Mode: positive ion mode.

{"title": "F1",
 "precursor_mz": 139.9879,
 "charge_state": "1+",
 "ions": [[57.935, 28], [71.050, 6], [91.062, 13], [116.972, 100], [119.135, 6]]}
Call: Reads as inorganic or metal-containing ion. A better scan would help confirm this. Estimated probability 0.78. It comes off at 4.7 min.

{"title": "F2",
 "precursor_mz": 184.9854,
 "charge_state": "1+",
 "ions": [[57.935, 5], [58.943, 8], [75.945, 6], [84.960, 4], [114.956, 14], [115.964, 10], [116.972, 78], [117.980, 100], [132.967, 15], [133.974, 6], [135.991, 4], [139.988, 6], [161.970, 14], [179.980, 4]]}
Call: Reads as inorganic or metal-containing ion. Estimated probability 0.80. It comes off at 4.4 min.

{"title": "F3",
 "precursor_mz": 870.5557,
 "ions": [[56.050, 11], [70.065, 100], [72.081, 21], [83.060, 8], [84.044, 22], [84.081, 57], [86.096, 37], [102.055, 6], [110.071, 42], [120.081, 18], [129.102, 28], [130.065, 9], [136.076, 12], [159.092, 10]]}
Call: Low-mass fragments fit 159.092 C10H11N2+, 136.076 C8H10NO+, 130.065 C9H8N+, 110.071 C5H8N3+, 102.055 C4H8NO2+, 86.096 C5H12N+, 84.081 C5H10N+, 84.044 C4H6NO+, 83.060 C4H7N2+, 72.081 C4H10N+, 70.065 C4H8N+, 56.050 C3H6N+. Possible markers: 110.071 (histidine immonium), 86.096 (leucine or isoleucine immonium), 84.081 (lysine or pipecolate immonium). It comes off at 4.9 min.

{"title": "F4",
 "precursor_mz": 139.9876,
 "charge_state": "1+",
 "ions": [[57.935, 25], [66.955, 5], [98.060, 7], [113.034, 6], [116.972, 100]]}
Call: Reads as inorganic or metal-containing ion. A better scan would help confirm this. Estimated probability 0.78. It comes off at 4.4 min.

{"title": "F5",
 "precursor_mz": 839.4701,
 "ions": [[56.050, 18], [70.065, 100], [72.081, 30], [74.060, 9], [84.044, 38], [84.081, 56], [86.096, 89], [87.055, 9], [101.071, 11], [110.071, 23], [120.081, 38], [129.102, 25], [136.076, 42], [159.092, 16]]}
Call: Low-mass fragments fit 159.092 C10H11N2+, 136.076 C8H10NO+, 110.071 C5H8N3+, 101.071 C4H9N2O+, 87.055 C3H7N2O+, 86.096 C5H12N+, 84.081 C5H10N+, 84.044 C4H6NO+, 74.060 C3H8NO+, 72.081 C4H10N+, 70.065 C4H8N+, 56.050 C3H6N+. Possible markers: 159.092 (tryptophan immonium), 136.076 (tyrosine immonium), 110.071 (histidine immonium). It comes off at 5.1 min.

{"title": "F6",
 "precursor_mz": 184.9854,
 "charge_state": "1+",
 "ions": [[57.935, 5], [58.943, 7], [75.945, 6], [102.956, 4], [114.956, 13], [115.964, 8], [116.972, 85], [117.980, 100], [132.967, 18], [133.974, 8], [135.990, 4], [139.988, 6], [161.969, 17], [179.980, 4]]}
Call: Reads as inorganic or metal-containing ion. Estimated probability 0.80. It comes off at 4.5 min.

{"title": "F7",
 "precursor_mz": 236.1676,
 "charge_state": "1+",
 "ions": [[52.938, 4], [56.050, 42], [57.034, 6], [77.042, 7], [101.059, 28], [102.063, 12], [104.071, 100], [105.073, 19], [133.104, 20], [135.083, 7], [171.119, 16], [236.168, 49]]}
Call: Formula candidates: C11H26NO2S+ (89% of fragment height). The first would be C11H25NO2S as [M+H]+. If C11H26NO2S+: main product ions: 171.119 C10H19S+, 135.083 C6H15OS+, 133.104 C7H17S+, 104.071 C4H10NO2+, 101.059 C5H9O2+, 77.042 C3H9S+, 57.034 C3H5O+, 56.050 C3H6N+. It comes off at 4.8 min.

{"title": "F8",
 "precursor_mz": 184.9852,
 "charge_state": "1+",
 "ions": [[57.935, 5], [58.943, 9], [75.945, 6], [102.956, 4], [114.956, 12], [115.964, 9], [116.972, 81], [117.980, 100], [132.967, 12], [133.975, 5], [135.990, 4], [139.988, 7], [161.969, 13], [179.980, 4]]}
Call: Reads as inorganic or metal-containing ion. Estimated probability 0.80. It comes off at 4.4 min.

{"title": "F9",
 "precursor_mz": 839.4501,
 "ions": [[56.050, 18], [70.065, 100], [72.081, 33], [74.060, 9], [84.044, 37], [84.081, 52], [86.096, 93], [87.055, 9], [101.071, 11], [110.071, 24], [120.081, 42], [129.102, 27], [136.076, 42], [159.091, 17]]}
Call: Tentative composition C38H63N8O13+. This ion alone may not settle the call. Estimated probability 0.71. It comes off at 5.0 min.
Peaks:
  56.050 = C3H6N+
  70.065 = C4H8N+
  72.081 = C4H10N+
  74.060 = C3H8NO+
  84.044 = C4H6NO+
  84.081 = C5H10N+
  86.096 = C5H12N+
  87.055 = C3H7N2O+
  101.071 = C4H9N2O+
  110.071 = C5H8N3+
  136.076 = C8H10NO+
  159.091 = C10H11N2+

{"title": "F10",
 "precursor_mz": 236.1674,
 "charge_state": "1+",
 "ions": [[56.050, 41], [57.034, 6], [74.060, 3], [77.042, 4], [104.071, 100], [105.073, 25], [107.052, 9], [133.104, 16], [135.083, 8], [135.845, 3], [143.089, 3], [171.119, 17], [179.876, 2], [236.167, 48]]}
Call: Formula candidates: C11H26NO2S+ (87% of fragment height). The first would be C11H25NO2S as [M+H]+. If C11H26NO2S+: assigned ions: 171.119 C10H19S+, 135.083 C6H15OS+, 133.104 C7H17S+, 107.052 C4H11OS+, 104.071 C4H10NO2+, 57.034 C3H5O+, 56.050 C3H6N+. It comes off at 4.7 min.

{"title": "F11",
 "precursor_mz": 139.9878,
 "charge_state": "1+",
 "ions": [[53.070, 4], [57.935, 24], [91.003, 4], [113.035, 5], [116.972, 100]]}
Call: Reads as inorganic or metal-containing ion. Estimated probability 0.65. It comes off at 4.6 min.

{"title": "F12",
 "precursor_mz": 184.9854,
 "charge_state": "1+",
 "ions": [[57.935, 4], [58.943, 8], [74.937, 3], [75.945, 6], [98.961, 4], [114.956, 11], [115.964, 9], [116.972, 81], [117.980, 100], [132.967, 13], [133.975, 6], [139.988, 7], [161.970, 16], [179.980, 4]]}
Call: Reads as inorganic or metal-containing ion. Estimated probability 0.80. It comes off at 4.6 min.

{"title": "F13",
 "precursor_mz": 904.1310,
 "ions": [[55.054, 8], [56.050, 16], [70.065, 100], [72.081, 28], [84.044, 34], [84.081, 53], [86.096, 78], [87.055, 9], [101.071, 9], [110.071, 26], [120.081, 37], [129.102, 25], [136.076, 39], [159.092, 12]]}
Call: Low-mass fragments fit 159.092 C10H11N2+, 136.076 C8H10NO+, 110.071 C5H8N3+, 101.071 C4H9N2O+, 87.055 C3H7N2O+, 86.096 C5H12N+, 84.081 C5H10N+, 84.044 C4H6NO+, 72.081 C4H10N+, 70.065 C4H8N+, 56.050 C3H6N+, 55.054 C4H7+. Possible markers: 136.076 (tyrosine immonium), 110.071 (histidine immonium), 86.096 (leucine or isoleucine immonium). It comes off at 5.0 min.

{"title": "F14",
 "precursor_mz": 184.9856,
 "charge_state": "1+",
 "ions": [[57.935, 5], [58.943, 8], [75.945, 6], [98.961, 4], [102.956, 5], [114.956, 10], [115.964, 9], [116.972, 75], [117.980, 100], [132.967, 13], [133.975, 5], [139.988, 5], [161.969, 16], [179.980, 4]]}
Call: Reads as inorganic or metal-containing ion. Estimated probability 0.80. It comes off at 4.6 min.

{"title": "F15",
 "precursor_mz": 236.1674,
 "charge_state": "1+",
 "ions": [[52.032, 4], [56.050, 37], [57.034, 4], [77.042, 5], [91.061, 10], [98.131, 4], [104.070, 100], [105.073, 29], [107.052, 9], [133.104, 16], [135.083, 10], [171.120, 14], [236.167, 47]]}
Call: Formula candidates: C11H26NO2S+ (85% of fragment height). The first would be C11H25NO2S as [M+H]+. If C11H26NO2S+: fragments: 171.120 C10H19S+, 135.083 C6H15OS+, 133.104 C7H17S+, 107.052 C4H11OS+, 104.070 C4H10NO2+, 77.042 C3H9S+, 57.034 C3H5O+, 56.050 C3H6N+. It comes off at 4.5 min.

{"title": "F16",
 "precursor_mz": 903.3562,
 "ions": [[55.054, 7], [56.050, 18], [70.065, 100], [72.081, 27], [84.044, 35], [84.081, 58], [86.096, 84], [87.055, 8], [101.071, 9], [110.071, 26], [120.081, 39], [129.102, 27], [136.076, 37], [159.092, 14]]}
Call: Low-mass fragments fit 159.092 C10H11N2+, 136.076 C8H10NO+, 110.071 C5H8N3+, 101.071 C4H9N2O+, 87.055 C3H7N2O+, 86.096 C5H12N+, 84.081 C5H10N+, 84.044 C4H6NO+, 72.081 C4H10N+, 70.065 C4H8N+, 56.050 C3H6N+, 55.054 C4H7+. Possible markers: 136.076 (tyrosine immonium), 110.071 (histidine immonium), 86.096 (leucine or isoleucine immonium). It comes off at 5.0 min.

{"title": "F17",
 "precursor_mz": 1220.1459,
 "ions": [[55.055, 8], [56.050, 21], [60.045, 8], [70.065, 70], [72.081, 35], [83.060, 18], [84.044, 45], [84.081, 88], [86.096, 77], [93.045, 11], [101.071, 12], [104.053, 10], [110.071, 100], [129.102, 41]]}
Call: Low-mass fragments fit 110.071 C5H8N3+, 101.071 C4H9N2O+, 93.045 C5H5N2+, 86.096 C5H12N+, 84.081 C5H10N+, 84.044 C4H6NO+, 83.060 C4H7N2+, 72.081 C4H10N+, 70.065 C4H8N+, 60.045 C2H6NO+, 56.050 C3H6N+, 55.055 C4H7+. Possible markers: 110.071 (histidine immonium), 86.096 (leucine or isoleucine immonium), 84.081 (lysine or pipecolate immonium). It comes off at 4.5 min.

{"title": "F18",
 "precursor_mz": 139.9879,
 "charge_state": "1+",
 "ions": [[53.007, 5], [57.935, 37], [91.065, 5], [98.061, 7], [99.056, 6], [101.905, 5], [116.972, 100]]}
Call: Reads as inorganic or metal-containing ion. A better scan would help confirm this. Estimated probability 0.78. It comes off at 4.6 min.

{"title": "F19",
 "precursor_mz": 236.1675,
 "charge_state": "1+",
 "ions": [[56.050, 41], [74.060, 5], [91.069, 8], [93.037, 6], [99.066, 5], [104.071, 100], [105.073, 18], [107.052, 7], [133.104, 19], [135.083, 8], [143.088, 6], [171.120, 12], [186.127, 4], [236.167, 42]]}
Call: Formula candidates: C11H26NO2S+ (82% of fragment height). The first would be C11H25NO2S as [M+H]+. If C11H26NO2S+: peaks explained: 171.120 C10H19S+, 143.088 C8H15S+, 135.083 C6H15OS+, 133.104 C7H17S+, 107.052 C4H11OS+, 104.071 C4H10NO2+, 93.037 C3H9OS+, 74.060 C3H8NO+, 56.050 C3H6N+. It comes off at 4.6 min.

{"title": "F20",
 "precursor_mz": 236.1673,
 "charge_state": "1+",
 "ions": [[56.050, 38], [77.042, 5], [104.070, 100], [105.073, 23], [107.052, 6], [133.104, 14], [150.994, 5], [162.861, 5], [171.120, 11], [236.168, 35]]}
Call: Formula candidates: C11H26NO2S+ (88% of fragment height). The first would be C11H25NO2S as [M+H]+. If C11H26NO2S+: fragment formulas: 171.120 C10H19S+, 133.104 C7H17S+, 107.052 C4H11OS+, 104.070 C4H10NO2+, 77.042 C3H9S+, 56.050 C3H6N+. It comes off at 4.4 min.

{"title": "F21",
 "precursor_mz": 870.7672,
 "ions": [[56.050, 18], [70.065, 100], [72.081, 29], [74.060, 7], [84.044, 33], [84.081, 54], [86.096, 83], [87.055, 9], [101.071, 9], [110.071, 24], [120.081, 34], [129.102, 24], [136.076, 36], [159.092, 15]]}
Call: Low-mass fragments fit 159.092 C10H11N2+, 136.076 C8H10NO+, 110.071 C5H8N3+, 101.071 C4H9N2O+, 87.055 C3H7N2O+, 86.096 C5H12N+, 84.081 C5H10N+, 84.044 C4H6NO+, 74.060 C3H8NO+, 72.081 C4H10N+, 70.065 C4H8N+, 56.050 C3H6N+. Possible markers: 136.076 (tyrosine immonium), 110.071 (histidine immonium), 86.096 (leucine or isoleucine immonium). It comes off at 5.0 min.

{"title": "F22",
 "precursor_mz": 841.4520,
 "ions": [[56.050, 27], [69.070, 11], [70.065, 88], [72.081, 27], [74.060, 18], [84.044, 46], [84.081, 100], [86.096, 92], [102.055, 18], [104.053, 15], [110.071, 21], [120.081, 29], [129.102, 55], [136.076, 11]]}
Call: Low-mass fragments fit 136.076 C8H10NO+, 110.071 C5H8N3+, 102.055 C4H8NO2+, 86.096 C5H12N+, 84.081 C5H10N+, 84.044 C4H6NO+, 74.060 C3H8NO+, 72.081 C4H10N+, 70.065 C4H8N+, 69.070 C5H9+, 56.050 C3H6N+. Possible markers: 110.071 (histidine immonium), 86.096 (leucine or isoleucine immonium), 84.081 (lysine or pipecolate immonium). It comes off at 4.8 min.

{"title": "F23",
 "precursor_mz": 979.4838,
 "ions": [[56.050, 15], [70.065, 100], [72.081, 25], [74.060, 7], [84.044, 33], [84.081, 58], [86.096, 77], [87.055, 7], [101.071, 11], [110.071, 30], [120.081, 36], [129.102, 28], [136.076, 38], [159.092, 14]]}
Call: Low-mass fragments fit 159.092 C10H11N2+, 136.076 C8H10NO+, 110.071 C5H8N3+, 101.071 C4H9N2O+, 87.055 C3H7N2O+, 86.096 C5H12N+, 84.081 C5H10N+, 84.044 C4H6NO+, 74.060 C3H8NO+, 72.081 C4H10N+, 70.065 C4H8N+, 56.050 C3H6N+. Possible markers: 136.076 (tyrosine immonium), 110.071 (histidine immonium), 86.096 (leucine or isoleucine immonium). It comes off at 5.0 min.

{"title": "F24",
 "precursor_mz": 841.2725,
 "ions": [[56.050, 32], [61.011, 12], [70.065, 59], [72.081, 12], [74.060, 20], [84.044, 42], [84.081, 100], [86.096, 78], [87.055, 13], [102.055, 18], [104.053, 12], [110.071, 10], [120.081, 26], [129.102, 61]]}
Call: Low-mass fragments fit 110.071 C5H8N3+, 102.055 C4H8NO2+, 87.055 C3H7N2O+, 86.096 C5H12N+, 84.081 C5H10N+, 84.044 C4H6NO+, 74.060 C3H8NO+, 72.081 C4H10N+, 70.065 C4H8N+, 56.050 C3H6N+. Possible markers: 86.096 (leucine or isoleucine immonium), 84.081 (lysine or pipecolate immonium), 84.044 (glutamate or glutamine fragment). It comes off at 4.6 min.

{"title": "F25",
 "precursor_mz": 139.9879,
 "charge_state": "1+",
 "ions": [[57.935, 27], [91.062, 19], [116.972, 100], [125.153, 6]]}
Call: Reads as inorganic or metal-containing ion. A better scan would help confirm this. Estimated probability 0.78. It comes off at 4.8 min.

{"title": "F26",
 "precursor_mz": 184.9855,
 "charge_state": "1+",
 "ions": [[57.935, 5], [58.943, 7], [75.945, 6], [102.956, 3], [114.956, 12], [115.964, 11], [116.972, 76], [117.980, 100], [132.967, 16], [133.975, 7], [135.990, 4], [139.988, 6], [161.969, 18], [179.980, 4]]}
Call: Reads as inorganic or metal-containing ion. Estimated probability 0.80. It comes off at 4.7 min.

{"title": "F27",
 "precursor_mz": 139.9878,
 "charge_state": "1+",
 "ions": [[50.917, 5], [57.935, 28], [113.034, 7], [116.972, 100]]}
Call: Reads as inorganic or metal-containing ion. Estimated probability 0.65. It comes off at 4.5 min.

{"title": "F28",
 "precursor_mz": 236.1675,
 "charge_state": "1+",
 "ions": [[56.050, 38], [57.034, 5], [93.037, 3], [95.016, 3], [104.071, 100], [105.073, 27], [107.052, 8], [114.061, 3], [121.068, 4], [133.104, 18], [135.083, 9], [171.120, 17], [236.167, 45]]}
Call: Formula candidates: C11H26NO2S+ (94% of fragment height). The first would be C11H25NO2S as [M+H]+. If C11H26NO2S+: peaks explained: 171.120 C10H19S+, 135.083 C6H15OS+, 133.104 C7H17S+, 107.052 C4H11OS+, 104.071 C4H10NO2+, 57.034 C3H5O+, 56.050 C3H6N+. It comes off at 4.7 min.

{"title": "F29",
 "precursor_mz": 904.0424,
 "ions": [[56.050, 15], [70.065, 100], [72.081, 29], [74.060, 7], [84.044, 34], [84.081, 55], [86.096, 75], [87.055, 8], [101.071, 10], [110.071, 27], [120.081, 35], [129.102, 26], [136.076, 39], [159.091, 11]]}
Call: Low-mass fragments fit 159.091 C10H11N2+, 136.076 C8H10NO+, 110.071 C5H8N3+, 101.071 C4H9N2O+, 87.055 C3H7N2O+, 86.096 C5H12N+, 84.081 C5H10N+, 84.044 C4H6NO+, 74.060 C3H8NO+, 72.081 C4H10N+, 70.065 C4H8N+, 56.050 C3H6N+. Possible markers: 136.076 (tyrosine immonium), 110.071 (histidine immonium), 86.096 (leucine or isoleucine immonium). It comes off at 5.0 min.

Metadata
Species: Mus musculus
Instrument: Q Exactive
Sample: material: liver; extract: 70% methanol; genotype: wild type
Title: BAAT knockout mouse metabolome
Keywords: Mouse, bile acid, BAAT
